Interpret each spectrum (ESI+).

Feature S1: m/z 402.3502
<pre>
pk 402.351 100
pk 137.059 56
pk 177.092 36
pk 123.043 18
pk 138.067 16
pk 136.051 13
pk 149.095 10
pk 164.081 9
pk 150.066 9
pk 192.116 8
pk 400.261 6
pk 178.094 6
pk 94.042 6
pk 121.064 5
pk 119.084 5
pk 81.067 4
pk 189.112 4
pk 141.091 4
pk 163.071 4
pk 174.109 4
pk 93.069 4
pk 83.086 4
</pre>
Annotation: Low-mass fragments fit 141.091 C8H13O2+, 83.086 C6H11+. RT = 543 s

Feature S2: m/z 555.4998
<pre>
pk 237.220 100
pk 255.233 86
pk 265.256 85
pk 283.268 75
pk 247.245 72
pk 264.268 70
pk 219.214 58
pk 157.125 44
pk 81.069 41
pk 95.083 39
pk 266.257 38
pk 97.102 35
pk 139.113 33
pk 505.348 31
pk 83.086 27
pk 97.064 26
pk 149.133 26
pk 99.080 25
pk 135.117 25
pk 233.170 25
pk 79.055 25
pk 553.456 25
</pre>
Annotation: Best ion formula, uncertain: C34H67O5+. A better scan would help confirm this. Much of the strong signal is not assigned to this ion. RT = 539 s

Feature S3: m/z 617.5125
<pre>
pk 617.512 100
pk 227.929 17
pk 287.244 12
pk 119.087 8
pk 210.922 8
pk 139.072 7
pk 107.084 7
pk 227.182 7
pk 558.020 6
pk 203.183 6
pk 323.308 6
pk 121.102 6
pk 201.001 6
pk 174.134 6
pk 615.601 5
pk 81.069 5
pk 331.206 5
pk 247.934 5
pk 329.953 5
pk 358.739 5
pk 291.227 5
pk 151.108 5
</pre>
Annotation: Low-mass fragments fit 151.108 C5H15N2O3+, 121.102 C9H13+. RT = 541 s

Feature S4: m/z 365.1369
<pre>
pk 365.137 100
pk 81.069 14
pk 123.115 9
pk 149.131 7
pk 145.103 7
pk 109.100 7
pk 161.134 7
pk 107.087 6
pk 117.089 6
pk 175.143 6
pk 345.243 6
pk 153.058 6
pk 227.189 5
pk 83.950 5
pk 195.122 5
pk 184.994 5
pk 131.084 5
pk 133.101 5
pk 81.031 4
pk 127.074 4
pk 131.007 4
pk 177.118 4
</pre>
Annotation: Best ion formula, uncertain: C20H22NaO5+. RT = 532 s

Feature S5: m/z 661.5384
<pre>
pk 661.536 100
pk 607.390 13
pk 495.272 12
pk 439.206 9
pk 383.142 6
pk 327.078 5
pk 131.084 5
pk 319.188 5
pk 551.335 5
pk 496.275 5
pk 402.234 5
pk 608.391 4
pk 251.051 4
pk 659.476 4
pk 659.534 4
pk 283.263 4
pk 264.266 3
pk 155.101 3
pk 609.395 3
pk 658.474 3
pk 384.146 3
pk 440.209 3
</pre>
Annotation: Best ion formula, uncertain: C36H73N2O8+. RT = 541 s

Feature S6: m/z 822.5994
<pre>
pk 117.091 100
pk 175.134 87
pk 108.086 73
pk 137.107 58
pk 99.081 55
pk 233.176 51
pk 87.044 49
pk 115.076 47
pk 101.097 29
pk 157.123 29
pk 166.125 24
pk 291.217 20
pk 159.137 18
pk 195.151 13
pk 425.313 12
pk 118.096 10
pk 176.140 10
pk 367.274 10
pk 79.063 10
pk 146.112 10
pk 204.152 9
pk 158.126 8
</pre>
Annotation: Low-mass fragments fit 157.123 C9H17O2+, 115.076 C6H11O2+, 101.097 C6H13O+, 99.081 C6H11O+, 87.044 C4H7O2+. RT = 536 s

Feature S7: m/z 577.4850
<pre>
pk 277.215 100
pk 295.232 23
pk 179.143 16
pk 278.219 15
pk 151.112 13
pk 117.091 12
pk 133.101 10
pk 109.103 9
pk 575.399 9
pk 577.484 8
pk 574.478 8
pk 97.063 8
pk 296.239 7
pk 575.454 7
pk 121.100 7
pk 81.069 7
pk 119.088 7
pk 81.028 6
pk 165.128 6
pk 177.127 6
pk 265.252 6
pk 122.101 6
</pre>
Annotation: Best ion formula, uncertain: C36H65O5+. RT = 541 s

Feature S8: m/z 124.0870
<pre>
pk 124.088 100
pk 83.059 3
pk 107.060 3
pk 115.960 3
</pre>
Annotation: The ion is C6H10N3+. RT = 533 s

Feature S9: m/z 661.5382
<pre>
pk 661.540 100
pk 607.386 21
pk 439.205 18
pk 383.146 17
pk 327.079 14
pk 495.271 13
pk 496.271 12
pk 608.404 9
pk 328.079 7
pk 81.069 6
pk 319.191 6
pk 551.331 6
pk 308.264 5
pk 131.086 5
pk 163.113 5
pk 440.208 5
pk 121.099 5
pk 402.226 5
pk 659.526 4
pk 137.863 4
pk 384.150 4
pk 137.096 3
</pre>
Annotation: Low-mass fragments fit 163.113 C11H15O+, 131.086 C10H11+. RT = 542 s

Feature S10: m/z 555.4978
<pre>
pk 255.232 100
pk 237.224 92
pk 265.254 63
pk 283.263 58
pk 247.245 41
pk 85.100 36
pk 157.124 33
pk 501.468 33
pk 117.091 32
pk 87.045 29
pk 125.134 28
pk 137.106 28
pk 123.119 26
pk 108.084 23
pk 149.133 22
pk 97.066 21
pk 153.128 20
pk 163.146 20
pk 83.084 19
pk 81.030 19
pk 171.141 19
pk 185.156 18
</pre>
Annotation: Best ion formula, uncertain: C34H67O5+. A better scan would help confirm this. RT = 538 s

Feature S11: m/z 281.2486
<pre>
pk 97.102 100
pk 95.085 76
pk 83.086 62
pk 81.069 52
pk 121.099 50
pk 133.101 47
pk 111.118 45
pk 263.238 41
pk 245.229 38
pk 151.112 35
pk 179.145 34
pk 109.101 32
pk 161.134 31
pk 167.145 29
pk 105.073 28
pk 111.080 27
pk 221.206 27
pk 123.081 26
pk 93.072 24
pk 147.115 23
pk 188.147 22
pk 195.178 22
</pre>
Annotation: The ion is C18H33O2+. RT = 532 s

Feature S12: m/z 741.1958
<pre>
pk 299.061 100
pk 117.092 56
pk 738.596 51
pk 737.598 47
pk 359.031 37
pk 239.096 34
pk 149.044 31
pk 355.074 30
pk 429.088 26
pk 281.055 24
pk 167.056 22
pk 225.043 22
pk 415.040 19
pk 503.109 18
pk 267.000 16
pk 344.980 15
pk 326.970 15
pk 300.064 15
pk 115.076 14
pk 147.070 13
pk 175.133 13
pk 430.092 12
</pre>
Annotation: Low-mass fragments fit 117.092 C6H13O2+, 115.076 C6H11O2+. RT = 540 s

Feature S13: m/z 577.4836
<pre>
pk 277.217 100 (C18H29O2+)
pk 295.226 31
pk 179.143 26 (C12H19O+)
pk 278.219 20
pk 577.480 16
pk 109.102 10
pk 81.069 9 (C6H9+)
pk 161.132 8 (C12H17+)
pk 95.084 7
pk 199.170 6 (C12H23O2+)
pk 133.104 6
pk 575.476 6
pk 575.426 6
pk 97.101 6 (C7H13+)
pk 296.233 6
pk 97.066 5
pk 151.111 5 (C10H15O+)
pk 207.138 5 (C13H19O2+)
pk 241.197 5
pk 99.080 5 (C6H11O+)
pk 121.101 5 (C9H13+)
pk 265.253 4 (C18H33O+)
</pre>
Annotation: Best ion formula, uncertain: C36H65O5+. A better scan would help confirm this. RT = 539 s

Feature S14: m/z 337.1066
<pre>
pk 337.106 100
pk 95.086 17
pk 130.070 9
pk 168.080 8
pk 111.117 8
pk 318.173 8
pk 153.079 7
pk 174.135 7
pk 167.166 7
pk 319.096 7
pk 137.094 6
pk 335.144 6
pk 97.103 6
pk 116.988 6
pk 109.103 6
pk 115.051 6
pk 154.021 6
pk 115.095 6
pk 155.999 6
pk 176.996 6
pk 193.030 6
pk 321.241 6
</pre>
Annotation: Best ion formula, uncertain: C18H18NaO5+. A better scan would help confirm this. RT = 544 s

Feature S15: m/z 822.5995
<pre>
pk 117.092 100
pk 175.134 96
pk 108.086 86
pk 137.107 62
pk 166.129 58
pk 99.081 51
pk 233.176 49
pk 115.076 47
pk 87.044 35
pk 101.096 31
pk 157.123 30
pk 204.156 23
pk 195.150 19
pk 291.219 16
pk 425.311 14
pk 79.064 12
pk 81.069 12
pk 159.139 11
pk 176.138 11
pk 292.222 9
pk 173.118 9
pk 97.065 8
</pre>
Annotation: Low-mass fragments fit 173.118 C9H17O3+, 159.139 C9H19O2+, 157.123 C9H17O2+, 137.107 C8H13N2+, 115.076 C6H11O2+, 99.081 C6H11O+, 97.065 C6H9O+, 87.044 C4H7O2+. RT = 533 s

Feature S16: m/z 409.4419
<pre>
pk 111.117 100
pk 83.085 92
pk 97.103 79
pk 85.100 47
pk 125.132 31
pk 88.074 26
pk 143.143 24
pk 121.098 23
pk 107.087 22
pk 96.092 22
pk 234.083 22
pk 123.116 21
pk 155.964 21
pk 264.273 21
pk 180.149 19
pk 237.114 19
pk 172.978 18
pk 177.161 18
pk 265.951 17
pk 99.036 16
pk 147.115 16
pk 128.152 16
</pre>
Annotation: Best ion formula, uncertain: C28H57O+. Much of the strong signal is not assigned to this ion. RT = 534 s

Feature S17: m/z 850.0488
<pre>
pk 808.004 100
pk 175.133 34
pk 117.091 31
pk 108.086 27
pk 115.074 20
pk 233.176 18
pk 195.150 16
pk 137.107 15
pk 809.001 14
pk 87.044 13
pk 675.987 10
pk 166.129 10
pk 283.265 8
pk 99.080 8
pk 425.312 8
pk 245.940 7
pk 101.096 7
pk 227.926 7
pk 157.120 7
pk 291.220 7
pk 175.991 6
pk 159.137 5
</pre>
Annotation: Precursor loses C3H6 to 808.004. Low-mass fragments fit 137.107 C8H13N2+, 117.091 C6H13O2+, 101.096 C6H13O+, 87.044 C4H7O2+. RT = 543 s

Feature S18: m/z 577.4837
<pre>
pk 277.216 100 (C18H29O2+)
pk 295.225 29
pk 278.224 18 (C18H30O2+•)
pk 147.119 14
pk 151.113 13
pk 95.084 13
pk 575.416 11
pk 577.487 11 (C36H65O5+ (precursor))
pk 575.451 10
pk 105.070 10 (C8H9+)
pk 81.070 9 (C6H9+)
pk 131.086 9 (C10H11+)
pk 109.099 9
pk 135.117 9 (C10H15+)
pk 93.069 8 (C7H9+)
pk 133.101 8 (C10H13+)
pk 107.084 8
pk 99.080 8 (C6H11O+)
pk 179.141 8
pk 79.053 7
pk 81.035 7 (C5H5O+)
pk 295.184 6
</pre>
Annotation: Best ion formula, uncertain: C36H65O5+. A better scan would help confirm this. RT = 540 s

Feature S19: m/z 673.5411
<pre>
pk 355.264 100 (C24H35O2+)
pk 356.270 27
pk 373.278 19
pk 245.157 15
pk 337.254 11 (C24H33O+)
pk 357.275 10
pk 673.545 9 (C42H73O6+ (precursor))
pk 159.116 7 (C12H15+)
pk 95.085 7 (C7H11+)
pk 121.100 7
pk 213.167 7
pk 133.098 6
pk 273.190 6
pk 637.525 6
pk 227.181 6 (C17H23+)
pk 161.134 5
pk 199.148 5 (C15H19+)
pk 361.238 5 (C22H33O4+)
pk 117.093 5
pk 143.085 5 (C11H11+)
pk 184.118 5
pk 359.225 5
</pre>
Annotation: Tentatively CCCCCCCCC=CCCCCCCCC(=O)OC1CCC2(C)C(C1)CC(O)C1C2CC(O)C2(C)C(C(C)CCC(=O)O)CCC12 or a related isomer (C42H72O6, [M+H]+). Likely class: Steroids and steroid derivatives. A better scan would help confirm this. RT = 532 s.
Structure candidates for C42H72O6 [M+H]+, most likely first: CCCCCCCCC=CCCCCCCCC(=O)OC1CCC2(C)C(C1)CC(O)C1C2CC(O)C2(C)C(C(C)CCC(=O)O)CCC12 (0.16); not listed (0.84)

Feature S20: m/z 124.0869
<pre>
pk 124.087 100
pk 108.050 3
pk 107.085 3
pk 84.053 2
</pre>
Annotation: Best ion formula, uncertain: C6H10N3+. A better scan would help confirm this. RT = 537 s

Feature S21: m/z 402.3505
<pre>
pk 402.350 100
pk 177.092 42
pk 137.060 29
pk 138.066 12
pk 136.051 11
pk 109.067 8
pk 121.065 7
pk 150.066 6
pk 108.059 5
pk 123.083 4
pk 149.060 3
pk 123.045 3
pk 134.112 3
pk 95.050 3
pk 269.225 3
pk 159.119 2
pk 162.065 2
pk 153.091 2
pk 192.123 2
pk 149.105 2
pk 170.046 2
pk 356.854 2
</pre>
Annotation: Ranked ion formulas (unconfirmed): C23H49NO2P+ 0.11. Low-mass fragments fit 95.050 C6H7O+. RT = 541 s

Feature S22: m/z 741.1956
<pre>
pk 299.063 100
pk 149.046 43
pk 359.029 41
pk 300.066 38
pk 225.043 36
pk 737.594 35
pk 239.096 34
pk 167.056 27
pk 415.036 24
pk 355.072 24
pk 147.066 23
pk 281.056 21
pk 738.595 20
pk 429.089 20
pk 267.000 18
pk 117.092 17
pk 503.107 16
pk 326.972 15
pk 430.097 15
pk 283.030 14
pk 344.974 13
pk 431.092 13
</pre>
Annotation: Reads as siloxane background ion. RT = 539 s

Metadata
Source: Homo sapiens
Instrument: maXis
Study design: Fecal metabolomics of infants, comparing those who responded to rotavirus vaccine with those who did not. Stool extracts were profiled by untargeted LC-MS/MS alongside blanks and pooled QC samples.
Run details: cesarean delivery: No; treatment: antibiotic use: <1 week; material: stool; extract: 90% ethanol; clinical group: rotavirus vaccine non-responder
Dataset: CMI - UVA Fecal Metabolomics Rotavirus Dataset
Keywords: CMI, GNPS, Fecal, Metabolomics
